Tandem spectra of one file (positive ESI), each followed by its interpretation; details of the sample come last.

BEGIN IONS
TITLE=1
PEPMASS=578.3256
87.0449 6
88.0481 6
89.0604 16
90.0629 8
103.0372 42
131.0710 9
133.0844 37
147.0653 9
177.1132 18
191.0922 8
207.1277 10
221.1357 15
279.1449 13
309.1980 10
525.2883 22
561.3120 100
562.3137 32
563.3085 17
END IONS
By mass alone: 131.0710 C6H11O3+, 89.0604 C4H9O2+, 87.0449 C4H7O2+. Often a marker: 89.0604 (polyethylene glycol unit); isomers are possible. tR 2.9 min.

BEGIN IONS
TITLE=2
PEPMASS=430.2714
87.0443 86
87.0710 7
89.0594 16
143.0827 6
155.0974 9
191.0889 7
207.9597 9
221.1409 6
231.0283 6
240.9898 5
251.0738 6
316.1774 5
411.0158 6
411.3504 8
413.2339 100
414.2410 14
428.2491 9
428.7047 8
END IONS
Ranked ion formulas (unconfirmed): C22H41NO5P+ (55% of fragment height). By mass alone: 89.0594 C4H9O2+, 87.0443 C4H7O2+. Often a marker: 89.0594 (polyethylene glycol unit); isomers are possible. tR 2.9 min.

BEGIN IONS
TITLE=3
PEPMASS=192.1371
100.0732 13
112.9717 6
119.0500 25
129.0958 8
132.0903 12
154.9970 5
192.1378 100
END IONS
Ion formula probably C12H18NO+. This scan alone may not settle the call. tR 4.2 min.

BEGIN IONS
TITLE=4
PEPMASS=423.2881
81.0699 6 C6H9+
143.1092 10
150.1194 11
166.9452 11
173.0156 8
206.9507 7
220.1002 7 C9H18NO3S+
224.8692 11
227.1993 7 C14H27O2+
229.1495 9
240.2325 100 C15H30NO+
288.9192 8
301.1652 7
303.1706 6
339.0175 7
385.1829 7
421.1113 9
423.2920 21 precursor
END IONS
[M+H]+ of C20H42N2O5S; probably CCCCCCCCCCCC(=O)NCCC[N+](C)(C)CC(O)CS(=O)(=O)[O-] or a near isomer. tR 4.6 min.
Chance of each structure for C20H42N2O5S [M+H]+: CCCCCCCCCCCC(=O)NCCC[N+](C)(C)CC(O)CS(=O)(=O)[O-] (72%); none of these (28%)

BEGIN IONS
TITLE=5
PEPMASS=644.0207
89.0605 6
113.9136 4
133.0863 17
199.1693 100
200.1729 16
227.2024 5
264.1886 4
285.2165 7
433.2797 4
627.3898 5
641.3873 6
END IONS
By mass alone: 89.0605 C4H9O2+. tR 5.6 min.

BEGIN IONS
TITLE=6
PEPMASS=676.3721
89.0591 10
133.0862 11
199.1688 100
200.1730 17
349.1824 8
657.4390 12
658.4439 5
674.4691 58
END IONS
By mass alone: 89.0591 C4H9O2+. tR 5.6 min.

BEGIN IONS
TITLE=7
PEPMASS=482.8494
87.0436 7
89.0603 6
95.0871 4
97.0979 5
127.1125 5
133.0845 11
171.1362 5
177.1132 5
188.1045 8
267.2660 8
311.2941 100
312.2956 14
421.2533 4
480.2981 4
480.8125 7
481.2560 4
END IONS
By mass alone: 89.0603 C4H9O2+, 87.0436 C4H7O2+. tR 7.9 min.

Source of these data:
Organism: Homo sapiens
Acquired on: maXis
Study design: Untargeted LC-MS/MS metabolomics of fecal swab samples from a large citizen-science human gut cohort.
Clinical group: unhealthy (not otherwise specified)
Material: feces
Extract: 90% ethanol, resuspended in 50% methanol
Title: AmericanGut3K dataset
MassIVE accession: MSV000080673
